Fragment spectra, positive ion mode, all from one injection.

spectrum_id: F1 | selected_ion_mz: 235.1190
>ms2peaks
109.075 3 / 110.072 23 [C5H8N3+ (C6H7NO2 lost)] / 116.071 11 [C5H10NO2+ (C6H5N3 lost)]
118.087 71 [C5H12NO2+ (C6H3N3 lost)] / 119.089 6 / 120.068 2
123.055 2 / 154.074 3 / 162.102 5 [C9H12N3+ (C2H3NO2 lost)]
166.063 4 / 189.092 2 / 207.124 3 [C10H15N4O+ (CO lost)]
217.103 3 / 235.119 100 [C11H15N4O2+ (precursor)]
[M+H]+ of C11H14N4O2; best candidate, uncertain: Cyclo(his-pro), O=C1C(Cc2cnc[nH]2)N=C(O)C2CCCN12. This scan alone may not settle the call. (p = 0.51). Retention 0.3 min.
Possible structures for C11H14N4O2 [M+H]+ (probability): 51% Cyclo(his-pro), O=C1C(Cc2cnc[nH]2)N=C(O)C2CCCN12; 49% something else

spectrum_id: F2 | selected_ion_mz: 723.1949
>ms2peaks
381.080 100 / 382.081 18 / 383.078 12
Candidate ion formulas, none certain: C36H35O16+ 0.29; C29H39O21+ 0.08. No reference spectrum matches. Retention 0.3 min.

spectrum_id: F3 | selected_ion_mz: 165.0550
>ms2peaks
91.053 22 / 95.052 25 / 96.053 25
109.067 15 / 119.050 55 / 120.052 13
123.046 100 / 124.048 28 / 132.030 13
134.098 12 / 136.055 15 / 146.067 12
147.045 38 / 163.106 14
The ion is C9H9O3+. Retention 0.4 min.

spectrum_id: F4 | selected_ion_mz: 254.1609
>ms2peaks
98.059 4 [C5H8NO+ (C6H12N4O lost)] / 125.071 6 [C6H9N2O+ (C5H11N3O lost)] / 150.093 4
166.131 4 / 167.118 23 [C9H15N2O+ (C2H5N3O lost)] / 168.122 5
185.102 3 [C7H13N4O2+ (C4H7N lost)] / 194.129 20 [C10H16N3O+ (CH4N2O lost)] / 195.112 26 [C10H15N2O2+ (CH5N3 lost)]
196.118 4 / 212.136 4 [C10H18N3O2+ (CH2N2 lost)] / 220.108 3
237.132 4 [C11H17N4O2+ (NH3 lost)] / 254.161 100 [C11H20N5O2+ (precursor)]
Ion formula probably C11H20N5O2+. This scan alone may not settle the call. (p = 0.70). Retention 0.5 min.
Possible structures for C11H19N5O2 [M+H]+ (probability): 24% Verpacamide A, NC(N)=NCCCC1NC(=O)C2CCCN2C1=O; 76% something else

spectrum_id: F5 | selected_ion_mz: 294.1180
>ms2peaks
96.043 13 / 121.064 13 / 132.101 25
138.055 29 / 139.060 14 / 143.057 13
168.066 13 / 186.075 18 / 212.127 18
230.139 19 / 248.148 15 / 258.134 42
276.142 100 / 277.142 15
Ion formula probably C11H20NO8+. This scan alone may not settle the call. Retention 0.5 min.

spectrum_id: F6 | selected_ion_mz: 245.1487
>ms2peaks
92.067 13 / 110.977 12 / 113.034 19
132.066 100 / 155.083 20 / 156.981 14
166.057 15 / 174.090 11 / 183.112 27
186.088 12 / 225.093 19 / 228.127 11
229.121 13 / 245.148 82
No formula scored well. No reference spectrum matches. Retention 0.5 min.

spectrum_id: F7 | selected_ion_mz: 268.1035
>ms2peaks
115.090 3 / 119.034 12 / 132.100 3
136.061 100 [C5H6N5+ protonated adenine] / 137.046 42 [C5H5N4O+ (C5H9NO3 lost)] / 147.068 3
177.007 3 / 178.008 5 / 182.083 6
208.049 3 / 250.125 3 / 252.143 3
260.144 4 / 268.103 32 [C10H14N5O4+ (precursor)]
Likely Adenosine, Nc1ncnc2c1ncn2C1OC(CO)C(O)C1O (C10H13N5O4, [M+H]+). (p = 0.77). Retention 0.5 min.
Possible structures for C10H13N5O4 [M+H]+ (probability): 77% Adenosine, Nc1ncnc2c1ncn2C1OC(CO)C(O)C1O; 23% something else

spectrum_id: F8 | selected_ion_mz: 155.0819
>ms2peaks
96.984 1 / 98.062 1 / 99.093 3 [C5H11N2+ (C2O2 lost)]
100.093 1 / 108.082 1 / 110.072 4
111.040 1 / 111.054 1 [C5H7N2O+ (C2H4O lost)] / 114.044 2
124.096 1 / 127.086 12 [C6H11N2O+ (CO lost)] / 153.038 1
153.063 1 / 155.081 100 [C7H11N2O2+ (precursor)]
Ion formula probably C7H11N2O2+. (p = 0.82). Retention 0.5 min.

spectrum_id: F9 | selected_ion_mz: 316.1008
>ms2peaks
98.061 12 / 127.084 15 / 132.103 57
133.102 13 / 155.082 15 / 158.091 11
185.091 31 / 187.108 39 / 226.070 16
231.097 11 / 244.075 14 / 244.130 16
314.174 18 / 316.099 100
Ion formula probably C11H19NNaO8+. Another ion of the same compound would help confirm this. Retention 0.5 min.

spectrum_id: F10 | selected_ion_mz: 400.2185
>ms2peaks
110.070 23 [C5H8N3+] / 120.081 18 [C8H10N+] / 127.086 26 [C6H11N2O+]
139.086 14 [C7H11N2O+] / 147.077 19 [C5H11N2O3+] / 166.085 46 [C9H12NO2+]
227.112 17 [C9H15N4O3+ (C8H15NO3 lost)] / 228.116 15 / 244.129 91 [C10H18N3O4+ (C7H12N2O2 lost)]
245.132 20 / 301.148 45 [C12H21N4O5+ (C5H9NO lost)] / 309.173 13 [C11H25N4O6+ (C6H5N lost)]
398.217 42 / 400.217 100 [C17H30N5O6+ (precursor)]
Ion formula probably C17H30N5O6+. This scan alone may not settle the call. (p = 0.62). Retention 0.6 min.
Possible structures for C17H29N5O6 [M+H]+ (probability): 12% CC(NC(=O)C1CCCN1C(=O)CNC(=O)C(N)C(C)C)C(=O)NCC(=O)O (in silico); 88% something else

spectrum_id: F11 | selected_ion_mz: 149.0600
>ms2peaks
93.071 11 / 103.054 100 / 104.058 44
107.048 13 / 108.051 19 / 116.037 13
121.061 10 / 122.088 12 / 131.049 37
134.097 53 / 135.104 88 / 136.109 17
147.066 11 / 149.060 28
The ion is C9H9O2+. Some main peaks are unassigned, so the spectrum may be mixed. Retention 0.7 min.

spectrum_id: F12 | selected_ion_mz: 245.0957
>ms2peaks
103.055 5 [C8H7+ (C2H10N2O3S lost)] / 120.080 32 [C8H10N+ (C2H7NO3S lost)] / 125.070 12 [C6H9N2O+ (C4H8O2S lost)]
131.051 5 / 141.103 5 [C7H13N2O+ (C3H4O2S lost)] / 153.103 8 [C8H13N2O+ (C2H4O2S lost)]
159.059 6 [C6H11N2OS+ (C4H6O2 lost)] / 166.085 14 [C9H12NO2+ (CH5NOS lost)] / 181.096 100 [C9H13N2O2+ (CH4OS lost)]
182.100 9 / 211.096 5 / 229.116 5
243.118 6 / 245.097 8 [C10H17N2O3S+ (precursor)]
Ion C10H17N2O3S+, likely [M+H]+ of C10H16N2O3S; structure open. This scan alone may not settle the call. (p = 0.82). Retention 0.7 min.
Possible structures for C10H16N2O3S [M+H]+ (probability): 17% Cyclo(L-Pro-OMet), C[S+]([O-])CCC1NC(=O)C2CCCN2C1=O; 3% CS(=O)CCN1CC(=O)N2CCCC2C1=O; 80% something else

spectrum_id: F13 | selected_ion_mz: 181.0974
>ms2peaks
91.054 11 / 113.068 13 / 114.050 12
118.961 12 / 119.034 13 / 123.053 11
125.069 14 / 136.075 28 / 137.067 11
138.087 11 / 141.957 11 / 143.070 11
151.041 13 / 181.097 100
Ion formula probably C9H13N2O2+. This scan alone may not settle the call. Retention 0.7 min.

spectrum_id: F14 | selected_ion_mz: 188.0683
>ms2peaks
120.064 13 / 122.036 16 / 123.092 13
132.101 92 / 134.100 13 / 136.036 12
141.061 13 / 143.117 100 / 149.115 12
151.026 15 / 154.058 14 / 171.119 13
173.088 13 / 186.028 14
The ion is C9H11NNaO2+. Another ion of the same compound would help confirm this. Some main peaks are unassigned, so the spectrum may be mixed. Retention 0.7 min.

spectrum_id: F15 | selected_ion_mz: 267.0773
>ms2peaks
112.993 13 / 129.096 10 / 148.096 11 [C6H14NO3+ (C4H2NNaS lost)]
149.011 15 / 156.079 10 [C9H11NNa+ (CH5NO3S lost)] / 177.010 36
185.057 11 / 203.079 40 [C9H12N2NaO2+ (CH4OS lost)] / 215.072 10
224.108 11 / 231.736 11 / 239.049 11
253.143 10 / 267.076 100 [C10H16N2NaO3S+ (precursor)]
Ion formula probably C10H16N2NaO3S+. This scan alone may not settle the call. (p = 0.68). Retention 0.7 min.
Possible structures for C10H16N2O3S [M+Na]+ (probability): 26% Cyclo(L-Pro-OMet), C[S+]([O-])CCC1NC(=O)C2CCCN2C1=O; 74% something else

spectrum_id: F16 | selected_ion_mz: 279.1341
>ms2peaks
103.053 19 [C8H7+ (C6H12N2O4 lost)] / 107.047 11 [C7H7O+ (C7H12N2O3 lost)] / 120.081 87 [C8H10N+ (C6H9NO4 lost)]
121.083 6 / 132.065 100 [C5H10NO3+ (C9H9NO lost)] / 132.096 5
140.110 5 / 149.023 13 [C8H5O3+ (C6H14N2O lost)] / 191.079 8 [C10H11N2O2+ (C4H8O2 lost)]
199.005 5 / 212.102 5 / 235.755 5
261.086 11 / 279.133 63 [C14H19N2O4+ (precursor)]
[M+H]+ of C14H18N2O4; probably NC(Cc1ccccc1)C(=O)N1CC(O)CC1C(=O)O or a near isomer. (p = 0.71). Retention 0.8 min.
Possible structures for C14H18N2O4 [M+H]+ (probability): 71% NC(Cc1ccccc1)C(=O)N1CC(O)CC1C(=O)O; 29% something else

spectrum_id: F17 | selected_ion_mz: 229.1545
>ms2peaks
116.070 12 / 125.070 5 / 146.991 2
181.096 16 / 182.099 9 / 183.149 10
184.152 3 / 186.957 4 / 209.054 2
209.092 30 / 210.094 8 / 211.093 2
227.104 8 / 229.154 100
Precursor loses CH2O2 to 183.149. By mass alone: 116.070 C5H10NO2+. No formula scored well. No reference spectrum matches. Retention 0.8 min.

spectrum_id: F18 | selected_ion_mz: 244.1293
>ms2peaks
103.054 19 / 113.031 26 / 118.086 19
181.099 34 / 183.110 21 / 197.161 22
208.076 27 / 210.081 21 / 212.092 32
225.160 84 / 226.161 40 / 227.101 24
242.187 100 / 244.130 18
Ion formula probably C10H18N3O4+. Another ion of the same compound would help confirm this. Some main peaks are unassigned, so the spectrum may be mixed. Retention 0.8 min.

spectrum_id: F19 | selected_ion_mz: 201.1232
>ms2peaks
105.075 10 / 122.095 14 [C8H12N+ (CH5NO3 lost)] / 126.091 14 [C7H12NO+ (C2H5NO2 lost)]
128.108 11 [C7H14NO+ (C2H3NO2 lost)] / 131.112 10 / 138.099 11
153.104 29 [C8H13N2O+ (CH4O2 lost)] / 157.103 9 / 173.129 100 [C8H17N2O2+ (CO lost)]
174.129 16 / 179.052 19 / 184.041 14
199.108 15 / 201.123 97 [C9H17N2O3+ (precursor)]
Ion formula probably C9H17N2O3+. This scan alone may not settle the call. (p = 0.82). Retention 0.8 min.
Possible structures for C9H16N2O3 [M+H]+ (probability): 13% CC(C)CC1N=C(O)C(CO)N=C1O; 3% Cyclo-(Ile-Ser), CCC(C)C1NC(=O)C(CO)NC1=O; 84% something else

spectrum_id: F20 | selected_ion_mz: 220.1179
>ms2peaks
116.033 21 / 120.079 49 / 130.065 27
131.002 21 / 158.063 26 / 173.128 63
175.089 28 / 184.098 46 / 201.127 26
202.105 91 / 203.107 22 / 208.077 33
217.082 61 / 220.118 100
Ion formula probably C9H18NO5+. Some main peaks are unassigned, so the spectrum may be mixed. Retention 0.8 min.

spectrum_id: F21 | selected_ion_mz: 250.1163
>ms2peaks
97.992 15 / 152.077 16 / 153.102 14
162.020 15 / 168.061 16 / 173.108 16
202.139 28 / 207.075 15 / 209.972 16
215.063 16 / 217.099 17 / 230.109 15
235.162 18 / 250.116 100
Ion formula probably C10H17N3NaO3+. Another ion of the same compound would help confirm this. Some main peaks are unassigned, so the spectrum may be mixed. Retention 0.9 min.

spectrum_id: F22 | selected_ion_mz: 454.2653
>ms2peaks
129.102 15 [C6H13N2O+] / 141.065 3 [C6H9N2O2+] / 155.085 3 [C12H11+]
169.129 3 / 187.108 7 [C8H15N2O3+] / 215.139 48 [C10H19N2O3+]
216.143 8 / 240.132 8 / 244.133 5 [C15H18NO2+]
254.147 6 / 337.181 5 / 436.251 3 [C21H34N5O5+ (H2O lost)]
452.694 4 / 454.265 100 [C21H36N5O6+ (precursor)]
Ion C21H36N5O6+, likely [M+H]+ of C21H35N5O6; structure open. Likely class: Polypeptides. (p = 0.90). Retention 1.0 min.
Possible structures for C21H35N5O6 [M+H]+ (probability): 22% CC(C)C(NC(=O)C1CCCN1C(=O)C(CCCCN)NC(=O)C1CCC(=O)N1)C(=O)O (in silico); 78% something else

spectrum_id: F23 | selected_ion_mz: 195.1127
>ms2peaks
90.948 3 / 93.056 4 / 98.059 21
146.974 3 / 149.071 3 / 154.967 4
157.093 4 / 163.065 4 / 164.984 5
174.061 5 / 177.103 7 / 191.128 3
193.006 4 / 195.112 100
Ion formula probably C10H15N2O2+. This scan alone may not settle the call. Retention 1.1 min.

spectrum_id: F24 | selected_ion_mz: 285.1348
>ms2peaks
110.070 19 [C5H8N3+ (C10H9NO2 lost)] / 120.082 7 [C8H10N+ (C7H7N3O2 lost)] / 127.088 4 [C6H11N2O+ (C9H6N2O lost)]
135.086 4 / 144.079 6 [C10H10N+ (C5H7N3O2 lost)] / 155.079 6
185.163 4 / 212.119 14 [C13H14N3+ (C2H3NO2 lost)] / 229.149 5
250.116 5 / 255.103 6 / 257.140 6 [C14H17N4O+ (CO lost)]
268.107 6 [C15H14N3O2+ (NH3 lost)] / 285.134 100 [C15H17N4O2+ (precursor)]
Ion formula probably C15H17N4O2+. This scan alone may not settle the call. (p = 0.88). Retention 1.1 min.
Possible structures (probability): 40% CYCLO(-HIS-PHE), O=C1NC(Cc2cnc[nH]2)C(=O)NC1Cc1ccccc1 as [M+H]+; 12% Phe-his, NC(Cc1ccccc1)C(=O)NC(Cc1cnc[nH]1)C(=O)O as [M+H-H2O]+; 48% something else

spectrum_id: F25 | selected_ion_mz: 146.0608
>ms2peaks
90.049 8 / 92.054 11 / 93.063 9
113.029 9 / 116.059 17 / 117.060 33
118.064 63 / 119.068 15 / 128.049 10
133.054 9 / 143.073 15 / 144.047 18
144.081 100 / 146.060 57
The ion is C9H8NO+. Some main peaks are unassigned, so the spectrum may be mixed. Retention 1.2 min.

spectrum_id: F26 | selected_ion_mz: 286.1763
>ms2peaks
127.086 47 [C6H11N2O+ (C7H13NO3 lost)] / 128.090 22 / 146.059 12 [C9H8NO+ (C4H16N2O3 lost)]
155.080 100 [C7H11N2O2+ (C6H13NO2 lost)] / 156.089 9 / 171.117 8
183.113 10 [C9H15N2O2+ (C4H9NO2 lost)] / 229.153 47 [C11H21N2O3+ (C2H3NO lost)] / 230.157 26
240.170 12 [C12H22N3O2+ (CH2O2 lost)] / 261.056 8 / 267.063 11
269.149 18 [C13H21N2O4+ (NH3 lost)] / 286.176 63 [C13H24N3O4+ (precursor)]
Ion formula probably C13H24N3O4+. (p = 0.60). Retention 1.2 min.
Possible structures for C13H23N3O4 [M+H]+ (probability): 24% Gly-Pro-Leu, CC(C)CC(NC(=O)C1CCCN1C(=O)CN)C(=O)O; 8% Gly-Pro-Ile, CCC(C)C(NC(=O)C1CCCN1C(=O)CN)C(=O)O; 68% something else

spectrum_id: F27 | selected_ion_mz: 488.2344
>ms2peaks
143.080 9 / 155.082 9 [C7H11N2O2+] / 171.076 26 [C7H11N2O3+]
188.070 31 [C11H10NO2+] / 205.097 19 [C11H13N2O2+] / 229.153 11 [C11H21N2O3+]
246.108 39 [C13H16N3S+] / 247.111 8 / 261.088 21
318.130 100 / 319.132 20 / 320.134 8
376.147 10 / 488.231 10 [C24H34N5O4S+ (precursor)]
Tentatively Cc1ncsc1-c1ccc(CNC(=O)C2CC(O)CN2C(=O)C(NC(=O)CN)C(C)(C)C)cc1 or a related isomer (C24H33N5O4S, [M+H]+). This scan alone may not settle the call. (p = 0.60). Retention 1.2 min.
Possible structures for C24H33N5O4S [M+H]+ (probability): 60% Cc1ncsc1-c1ccc(CNC(=O)C2CC(O)CN2C(=O)C(NC(=O)CN)C(C)(C)C)cc1; 40% something else

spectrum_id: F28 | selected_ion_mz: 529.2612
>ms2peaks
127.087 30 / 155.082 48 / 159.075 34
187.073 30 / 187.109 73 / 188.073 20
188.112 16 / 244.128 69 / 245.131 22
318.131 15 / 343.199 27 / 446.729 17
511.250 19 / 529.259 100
Precursor loses H2O to 511.250. Candidate ion formulas, none certain: C25H41N2O8S+ 0.16. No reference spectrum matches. Retention 1.3 min.

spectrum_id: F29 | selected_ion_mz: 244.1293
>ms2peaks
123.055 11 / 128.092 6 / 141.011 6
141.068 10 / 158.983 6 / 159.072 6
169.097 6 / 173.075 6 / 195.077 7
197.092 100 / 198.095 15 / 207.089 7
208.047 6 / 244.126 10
Candidate ion formulas, none certain: C10H18N3O4+ 0.08. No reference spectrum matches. Retention 1.3 min.

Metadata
Source: Streptococcus gordonii
Mass spectrometer: maXis
This injection: material: biofilm extract
Dataset: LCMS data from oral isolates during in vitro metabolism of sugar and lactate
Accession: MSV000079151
